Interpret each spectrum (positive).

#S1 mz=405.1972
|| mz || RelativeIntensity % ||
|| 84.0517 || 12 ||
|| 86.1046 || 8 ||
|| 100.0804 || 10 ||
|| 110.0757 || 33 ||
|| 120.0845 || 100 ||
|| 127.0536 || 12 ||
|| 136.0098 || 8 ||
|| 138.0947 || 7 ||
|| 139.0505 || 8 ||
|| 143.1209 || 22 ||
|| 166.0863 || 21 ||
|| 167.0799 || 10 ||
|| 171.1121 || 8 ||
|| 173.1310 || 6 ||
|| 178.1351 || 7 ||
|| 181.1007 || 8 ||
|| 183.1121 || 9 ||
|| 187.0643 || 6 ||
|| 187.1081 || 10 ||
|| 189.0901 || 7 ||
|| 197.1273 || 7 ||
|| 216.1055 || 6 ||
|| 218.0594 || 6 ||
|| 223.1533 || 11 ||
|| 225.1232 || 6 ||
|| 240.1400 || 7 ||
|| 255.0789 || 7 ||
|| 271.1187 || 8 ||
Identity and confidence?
Low-mass fragments fit 139.0505 C6H7N2O2+. RT = 1.2 min

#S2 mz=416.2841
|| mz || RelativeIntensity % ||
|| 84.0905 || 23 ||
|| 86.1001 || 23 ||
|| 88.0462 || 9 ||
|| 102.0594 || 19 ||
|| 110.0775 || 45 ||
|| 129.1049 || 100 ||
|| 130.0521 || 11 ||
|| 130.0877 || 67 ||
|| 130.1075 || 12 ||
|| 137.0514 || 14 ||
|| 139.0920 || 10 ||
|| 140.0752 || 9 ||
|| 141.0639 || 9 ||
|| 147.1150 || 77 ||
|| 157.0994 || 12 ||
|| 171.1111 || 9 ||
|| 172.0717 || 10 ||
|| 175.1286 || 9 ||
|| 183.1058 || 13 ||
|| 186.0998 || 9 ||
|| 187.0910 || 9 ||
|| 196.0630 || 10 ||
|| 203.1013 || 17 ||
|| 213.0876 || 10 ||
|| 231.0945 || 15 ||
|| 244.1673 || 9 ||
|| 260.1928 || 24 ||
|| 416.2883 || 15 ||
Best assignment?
Low-mass fragments fit 172.0717 C6H10N3O3+. RT = 1.3 min

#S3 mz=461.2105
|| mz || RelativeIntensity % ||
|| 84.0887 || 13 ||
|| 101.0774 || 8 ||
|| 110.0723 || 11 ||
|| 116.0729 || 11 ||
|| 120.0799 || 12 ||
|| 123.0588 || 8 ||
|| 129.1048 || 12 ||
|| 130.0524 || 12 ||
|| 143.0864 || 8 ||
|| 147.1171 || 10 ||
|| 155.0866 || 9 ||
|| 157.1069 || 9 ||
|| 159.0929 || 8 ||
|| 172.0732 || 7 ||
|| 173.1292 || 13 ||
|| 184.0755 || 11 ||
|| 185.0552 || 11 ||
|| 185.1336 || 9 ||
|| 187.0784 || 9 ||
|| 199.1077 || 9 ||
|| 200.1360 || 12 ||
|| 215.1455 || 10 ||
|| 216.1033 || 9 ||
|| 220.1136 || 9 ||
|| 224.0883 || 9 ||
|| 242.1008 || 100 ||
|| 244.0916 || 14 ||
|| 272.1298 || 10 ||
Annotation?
Tentative composition C18H34N2NaO10+. A better scan would help confirm this. Confidence 0.62. RT = 1.4 min

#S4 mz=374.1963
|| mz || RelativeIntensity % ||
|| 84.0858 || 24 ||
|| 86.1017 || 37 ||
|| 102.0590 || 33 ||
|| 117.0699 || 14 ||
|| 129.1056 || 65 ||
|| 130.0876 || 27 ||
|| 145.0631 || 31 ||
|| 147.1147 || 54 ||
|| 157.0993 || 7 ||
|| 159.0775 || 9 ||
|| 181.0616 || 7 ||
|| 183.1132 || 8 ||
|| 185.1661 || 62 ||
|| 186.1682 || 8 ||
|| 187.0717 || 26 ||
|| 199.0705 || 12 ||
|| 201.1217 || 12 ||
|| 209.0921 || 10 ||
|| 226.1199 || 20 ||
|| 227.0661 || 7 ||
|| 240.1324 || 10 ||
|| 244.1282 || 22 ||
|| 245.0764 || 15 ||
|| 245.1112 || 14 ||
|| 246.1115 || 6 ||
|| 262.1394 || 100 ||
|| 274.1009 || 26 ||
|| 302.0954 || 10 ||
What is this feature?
Low-mass fragments fit 117.0699 C9H9+. RT = 1.9 min

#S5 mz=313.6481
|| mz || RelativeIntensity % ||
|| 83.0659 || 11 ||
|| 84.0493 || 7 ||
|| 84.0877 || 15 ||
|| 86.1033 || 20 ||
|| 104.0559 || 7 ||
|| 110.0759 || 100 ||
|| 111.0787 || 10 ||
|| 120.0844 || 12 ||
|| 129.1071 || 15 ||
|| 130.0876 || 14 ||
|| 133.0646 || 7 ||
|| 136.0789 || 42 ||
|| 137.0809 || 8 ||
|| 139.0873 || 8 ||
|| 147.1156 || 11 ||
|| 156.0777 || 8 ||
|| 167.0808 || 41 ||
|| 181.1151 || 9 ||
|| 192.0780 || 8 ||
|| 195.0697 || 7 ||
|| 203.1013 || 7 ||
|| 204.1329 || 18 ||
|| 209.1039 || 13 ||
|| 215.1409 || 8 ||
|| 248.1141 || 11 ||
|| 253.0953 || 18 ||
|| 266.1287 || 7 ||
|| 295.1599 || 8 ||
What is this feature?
No confident match or formula. RT = 2.0 min

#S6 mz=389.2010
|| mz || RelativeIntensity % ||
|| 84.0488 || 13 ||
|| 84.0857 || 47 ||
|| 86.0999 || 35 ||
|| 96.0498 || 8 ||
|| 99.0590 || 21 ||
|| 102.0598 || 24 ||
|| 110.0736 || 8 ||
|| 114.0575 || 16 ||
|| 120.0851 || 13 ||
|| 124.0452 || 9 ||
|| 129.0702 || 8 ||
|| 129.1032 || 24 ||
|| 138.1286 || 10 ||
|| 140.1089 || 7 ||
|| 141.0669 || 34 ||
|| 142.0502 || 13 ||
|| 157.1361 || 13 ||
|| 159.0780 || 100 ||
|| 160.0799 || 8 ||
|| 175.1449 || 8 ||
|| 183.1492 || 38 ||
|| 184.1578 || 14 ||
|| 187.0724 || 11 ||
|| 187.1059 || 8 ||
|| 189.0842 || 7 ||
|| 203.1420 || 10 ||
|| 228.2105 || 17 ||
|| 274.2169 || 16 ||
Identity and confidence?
Fragment formulas: 183.1492 C10H19N2O+, 142.0502 C6H8NO3+, 141.0669 C6H9N2O2+, 129.1032 C6H13N2O+. Tentative composition C16H29N4O7+. RT = 2.1 min

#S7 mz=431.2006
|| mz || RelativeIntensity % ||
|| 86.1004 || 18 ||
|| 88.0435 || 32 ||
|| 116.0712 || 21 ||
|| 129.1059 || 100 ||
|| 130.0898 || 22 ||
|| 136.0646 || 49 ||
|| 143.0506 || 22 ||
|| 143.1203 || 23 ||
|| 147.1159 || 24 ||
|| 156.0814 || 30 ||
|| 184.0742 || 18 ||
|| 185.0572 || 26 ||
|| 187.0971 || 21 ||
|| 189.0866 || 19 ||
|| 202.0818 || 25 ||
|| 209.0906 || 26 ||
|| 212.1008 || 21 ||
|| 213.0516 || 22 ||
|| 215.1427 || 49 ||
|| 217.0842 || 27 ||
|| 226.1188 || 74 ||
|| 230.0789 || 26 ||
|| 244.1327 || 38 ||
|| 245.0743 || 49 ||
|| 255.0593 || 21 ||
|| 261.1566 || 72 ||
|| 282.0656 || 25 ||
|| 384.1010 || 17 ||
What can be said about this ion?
Low-mass fragments fit 156.0814 C11H10N+, 116.0712 C5H10NO2+. RT = 2.1 min

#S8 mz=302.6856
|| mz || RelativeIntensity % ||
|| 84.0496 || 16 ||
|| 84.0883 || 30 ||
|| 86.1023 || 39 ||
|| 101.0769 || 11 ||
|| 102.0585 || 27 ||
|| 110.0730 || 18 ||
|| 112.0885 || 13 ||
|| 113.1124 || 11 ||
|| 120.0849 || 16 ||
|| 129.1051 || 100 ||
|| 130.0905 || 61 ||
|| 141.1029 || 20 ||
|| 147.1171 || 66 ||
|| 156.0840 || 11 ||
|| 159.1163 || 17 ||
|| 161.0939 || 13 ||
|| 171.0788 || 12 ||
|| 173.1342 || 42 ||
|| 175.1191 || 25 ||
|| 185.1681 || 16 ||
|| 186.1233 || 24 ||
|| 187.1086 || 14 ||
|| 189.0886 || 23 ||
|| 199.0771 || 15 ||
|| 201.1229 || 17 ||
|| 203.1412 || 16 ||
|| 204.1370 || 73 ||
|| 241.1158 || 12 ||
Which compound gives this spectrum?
No confident match or formula. RT = 2.1 min

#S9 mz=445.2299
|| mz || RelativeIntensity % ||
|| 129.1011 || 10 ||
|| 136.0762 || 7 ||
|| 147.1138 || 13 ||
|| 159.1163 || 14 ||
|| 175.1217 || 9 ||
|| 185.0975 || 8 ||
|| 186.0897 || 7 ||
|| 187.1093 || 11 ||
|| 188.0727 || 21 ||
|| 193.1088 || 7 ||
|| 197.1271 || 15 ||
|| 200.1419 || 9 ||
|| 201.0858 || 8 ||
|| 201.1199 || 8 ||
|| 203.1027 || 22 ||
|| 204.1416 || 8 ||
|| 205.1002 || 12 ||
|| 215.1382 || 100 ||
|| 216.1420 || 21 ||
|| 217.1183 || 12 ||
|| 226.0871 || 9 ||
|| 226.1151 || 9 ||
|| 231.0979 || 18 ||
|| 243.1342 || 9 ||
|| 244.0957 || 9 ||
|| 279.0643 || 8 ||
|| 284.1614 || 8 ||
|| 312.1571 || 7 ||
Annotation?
Low-mass fragments fit 136.0762 C8H10NO+. RT = 2.2 min

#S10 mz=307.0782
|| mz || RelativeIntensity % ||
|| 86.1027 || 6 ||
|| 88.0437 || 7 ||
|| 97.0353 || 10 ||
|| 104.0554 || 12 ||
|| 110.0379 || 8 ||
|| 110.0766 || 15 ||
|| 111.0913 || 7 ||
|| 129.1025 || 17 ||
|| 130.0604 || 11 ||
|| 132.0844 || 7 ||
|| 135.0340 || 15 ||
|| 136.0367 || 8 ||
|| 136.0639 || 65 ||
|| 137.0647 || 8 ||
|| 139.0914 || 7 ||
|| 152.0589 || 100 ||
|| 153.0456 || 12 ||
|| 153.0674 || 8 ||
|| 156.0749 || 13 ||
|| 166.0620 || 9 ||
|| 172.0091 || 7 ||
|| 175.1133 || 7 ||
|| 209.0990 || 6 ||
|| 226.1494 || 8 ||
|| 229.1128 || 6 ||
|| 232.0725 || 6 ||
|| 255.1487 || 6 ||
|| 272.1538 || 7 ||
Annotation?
Low-mass fragments fit 111.0913 C6H11N2+. RT = 2.3 min

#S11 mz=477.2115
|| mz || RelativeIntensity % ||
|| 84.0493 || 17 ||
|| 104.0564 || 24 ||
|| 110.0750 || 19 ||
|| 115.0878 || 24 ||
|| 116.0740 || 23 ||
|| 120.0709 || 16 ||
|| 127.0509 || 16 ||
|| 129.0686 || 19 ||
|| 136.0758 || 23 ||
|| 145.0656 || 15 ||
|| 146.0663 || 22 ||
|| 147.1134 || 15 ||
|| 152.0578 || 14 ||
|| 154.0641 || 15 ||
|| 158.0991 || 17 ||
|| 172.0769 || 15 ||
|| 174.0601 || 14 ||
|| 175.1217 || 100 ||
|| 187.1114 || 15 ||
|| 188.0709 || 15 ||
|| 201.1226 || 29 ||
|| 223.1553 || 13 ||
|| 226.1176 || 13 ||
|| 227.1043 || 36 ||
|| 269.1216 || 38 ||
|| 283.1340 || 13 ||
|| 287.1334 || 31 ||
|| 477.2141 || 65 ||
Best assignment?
Low-mass fragments fit 147.1134 C6H15N2O2+, 136.0758 C8H10NO+, 127.0509 C5H7N2O2+. Commonly read as 136.0758 (tyrosine immonium), though other structures fit. RT = 2.4 min

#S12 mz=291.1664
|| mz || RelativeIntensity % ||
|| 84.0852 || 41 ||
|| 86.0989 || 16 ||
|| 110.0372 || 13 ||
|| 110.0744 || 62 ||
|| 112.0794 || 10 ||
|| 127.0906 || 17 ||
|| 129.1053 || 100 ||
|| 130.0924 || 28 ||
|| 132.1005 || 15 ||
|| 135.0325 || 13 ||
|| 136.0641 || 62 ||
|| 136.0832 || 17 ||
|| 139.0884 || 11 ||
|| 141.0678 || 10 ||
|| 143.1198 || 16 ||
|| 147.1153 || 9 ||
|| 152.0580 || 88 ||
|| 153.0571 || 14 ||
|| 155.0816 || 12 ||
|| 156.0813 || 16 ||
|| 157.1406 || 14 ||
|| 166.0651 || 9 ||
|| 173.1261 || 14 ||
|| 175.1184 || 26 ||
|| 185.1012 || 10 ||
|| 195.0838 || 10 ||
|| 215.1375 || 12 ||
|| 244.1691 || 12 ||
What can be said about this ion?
Low-mass fragments fit 155.0816 C7H11N2O2+. RT = 2.4 min

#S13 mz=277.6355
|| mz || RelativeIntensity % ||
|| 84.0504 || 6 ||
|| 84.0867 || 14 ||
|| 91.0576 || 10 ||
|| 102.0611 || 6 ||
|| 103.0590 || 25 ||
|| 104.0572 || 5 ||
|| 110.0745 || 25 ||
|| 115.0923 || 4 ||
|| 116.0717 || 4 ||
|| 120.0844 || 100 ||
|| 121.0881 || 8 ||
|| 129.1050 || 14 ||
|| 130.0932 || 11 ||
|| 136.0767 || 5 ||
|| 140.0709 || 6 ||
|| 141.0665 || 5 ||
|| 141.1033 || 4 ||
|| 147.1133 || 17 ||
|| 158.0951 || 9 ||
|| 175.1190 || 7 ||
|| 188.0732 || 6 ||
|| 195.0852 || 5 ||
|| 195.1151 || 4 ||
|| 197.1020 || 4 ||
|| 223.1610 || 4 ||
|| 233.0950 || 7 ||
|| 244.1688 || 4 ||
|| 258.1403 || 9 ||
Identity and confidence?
Unassigned. RT = 2.4 min

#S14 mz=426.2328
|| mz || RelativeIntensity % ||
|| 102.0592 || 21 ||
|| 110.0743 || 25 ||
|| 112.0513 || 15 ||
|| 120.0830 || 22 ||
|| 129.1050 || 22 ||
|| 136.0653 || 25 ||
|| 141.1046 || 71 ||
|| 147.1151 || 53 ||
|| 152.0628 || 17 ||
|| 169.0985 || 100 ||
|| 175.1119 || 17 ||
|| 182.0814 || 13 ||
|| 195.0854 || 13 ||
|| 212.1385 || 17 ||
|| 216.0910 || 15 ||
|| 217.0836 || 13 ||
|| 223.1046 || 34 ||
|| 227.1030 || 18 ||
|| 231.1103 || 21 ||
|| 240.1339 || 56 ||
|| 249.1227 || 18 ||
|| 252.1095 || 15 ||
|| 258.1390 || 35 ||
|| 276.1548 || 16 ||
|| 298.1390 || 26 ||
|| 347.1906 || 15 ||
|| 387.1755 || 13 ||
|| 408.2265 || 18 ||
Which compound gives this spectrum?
Mass differences fit H2O to 408.2265. RT = 2.5 min

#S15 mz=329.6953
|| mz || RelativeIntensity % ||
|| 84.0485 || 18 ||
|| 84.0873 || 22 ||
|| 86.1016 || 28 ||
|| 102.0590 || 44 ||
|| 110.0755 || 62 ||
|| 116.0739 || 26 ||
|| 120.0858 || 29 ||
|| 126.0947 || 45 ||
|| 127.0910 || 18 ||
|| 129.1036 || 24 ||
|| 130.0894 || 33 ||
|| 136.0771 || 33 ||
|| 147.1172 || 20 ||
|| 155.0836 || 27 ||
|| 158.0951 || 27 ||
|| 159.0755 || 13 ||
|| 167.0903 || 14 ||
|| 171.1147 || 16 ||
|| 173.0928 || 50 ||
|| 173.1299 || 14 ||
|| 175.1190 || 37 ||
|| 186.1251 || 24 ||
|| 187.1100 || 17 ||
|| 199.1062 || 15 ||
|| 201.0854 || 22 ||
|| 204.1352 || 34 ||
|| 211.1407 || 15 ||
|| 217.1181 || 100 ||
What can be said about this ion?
Not annotated. RT = 2.5 min

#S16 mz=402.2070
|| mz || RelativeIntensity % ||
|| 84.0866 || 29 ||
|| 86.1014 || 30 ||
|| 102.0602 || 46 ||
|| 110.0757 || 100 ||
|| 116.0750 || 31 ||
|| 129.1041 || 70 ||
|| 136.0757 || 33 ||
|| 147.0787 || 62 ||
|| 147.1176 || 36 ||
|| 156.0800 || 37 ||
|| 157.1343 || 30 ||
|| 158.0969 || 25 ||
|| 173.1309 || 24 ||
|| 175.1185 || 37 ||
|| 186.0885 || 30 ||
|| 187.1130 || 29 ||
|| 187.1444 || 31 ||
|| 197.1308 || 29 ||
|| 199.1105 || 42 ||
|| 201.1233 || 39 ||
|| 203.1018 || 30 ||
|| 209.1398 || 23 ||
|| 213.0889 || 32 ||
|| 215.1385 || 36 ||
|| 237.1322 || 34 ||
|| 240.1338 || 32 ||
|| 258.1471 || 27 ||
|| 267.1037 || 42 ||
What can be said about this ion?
Low-mass fragments fit 158.0969 C11H12N+, 157.1343 C8H17N2O+, 147.1176 C11H15+, 136.0757 C8H10NO+. Commonly read as 136.0757 (tyrosine immonium), though other structures fit. RT = 2.5 min

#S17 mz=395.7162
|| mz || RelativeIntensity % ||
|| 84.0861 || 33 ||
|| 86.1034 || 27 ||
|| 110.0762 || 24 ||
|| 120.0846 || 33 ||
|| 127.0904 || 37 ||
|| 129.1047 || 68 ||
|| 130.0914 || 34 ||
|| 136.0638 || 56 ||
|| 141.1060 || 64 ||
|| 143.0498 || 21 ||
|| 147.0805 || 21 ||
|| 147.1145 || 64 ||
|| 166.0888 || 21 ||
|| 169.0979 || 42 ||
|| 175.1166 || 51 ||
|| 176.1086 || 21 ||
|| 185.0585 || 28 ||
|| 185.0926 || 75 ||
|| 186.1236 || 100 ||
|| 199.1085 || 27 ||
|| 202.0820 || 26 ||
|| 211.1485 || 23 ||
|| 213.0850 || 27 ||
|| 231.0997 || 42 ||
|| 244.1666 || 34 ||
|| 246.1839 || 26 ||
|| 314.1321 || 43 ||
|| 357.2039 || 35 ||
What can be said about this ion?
No annotation. RT = 2.5 min

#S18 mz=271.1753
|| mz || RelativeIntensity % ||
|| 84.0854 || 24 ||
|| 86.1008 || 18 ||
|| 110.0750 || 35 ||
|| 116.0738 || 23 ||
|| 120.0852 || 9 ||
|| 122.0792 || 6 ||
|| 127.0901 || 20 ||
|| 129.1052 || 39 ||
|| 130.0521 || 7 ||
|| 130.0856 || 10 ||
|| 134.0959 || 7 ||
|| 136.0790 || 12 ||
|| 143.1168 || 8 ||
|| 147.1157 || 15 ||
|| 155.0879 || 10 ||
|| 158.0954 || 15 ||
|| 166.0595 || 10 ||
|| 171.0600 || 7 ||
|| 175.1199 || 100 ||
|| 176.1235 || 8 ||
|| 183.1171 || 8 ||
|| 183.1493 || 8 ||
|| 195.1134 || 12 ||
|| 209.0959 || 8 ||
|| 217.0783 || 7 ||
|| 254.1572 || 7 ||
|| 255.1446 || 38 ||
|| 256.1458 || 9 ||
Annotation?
Tentative composition C12H23N4O3+. A better scan would help confirm this. Some main peaks are unassigned, so the spectrum may be mixed. RT = 2.6 min

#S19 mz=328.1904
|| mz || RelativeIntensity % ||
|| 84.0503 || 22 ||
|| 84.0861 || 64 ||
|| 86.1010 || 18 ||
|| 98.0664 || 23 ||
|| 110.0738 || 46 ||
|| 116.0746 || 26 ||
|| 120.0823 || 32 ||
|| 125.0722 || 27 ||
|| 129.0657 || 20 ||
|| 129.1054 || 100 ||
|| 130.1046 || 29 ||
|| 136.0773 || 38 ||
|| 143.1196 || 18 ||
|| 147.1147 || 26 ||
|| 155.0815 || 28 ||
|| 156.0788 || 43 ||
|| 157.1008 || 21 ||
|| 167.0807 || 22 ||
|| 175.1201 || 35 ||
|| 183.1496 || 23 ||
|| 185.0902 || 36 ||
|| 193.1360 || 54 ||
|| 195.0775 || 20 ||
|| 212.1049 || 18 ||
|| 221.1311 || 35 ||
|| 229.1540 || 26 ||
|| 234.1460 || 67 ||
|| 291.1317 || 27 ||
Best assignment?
Low-mass fragments fit 157.1008 C12H13+. RT = 2.6 min

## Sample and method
Organism or sample type: Mus musculus
Acquired on: maXis 4G
Study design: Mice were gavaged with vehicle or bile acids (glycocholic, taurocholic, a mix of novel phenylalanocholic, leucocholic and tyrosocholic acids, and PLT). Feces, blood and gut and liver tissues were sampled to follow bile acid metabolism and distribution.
Treatment: taurocholic acid gavage
Extract: methanol-water (7:3)
Material: ileum
Project: Bile acids gavage experiment
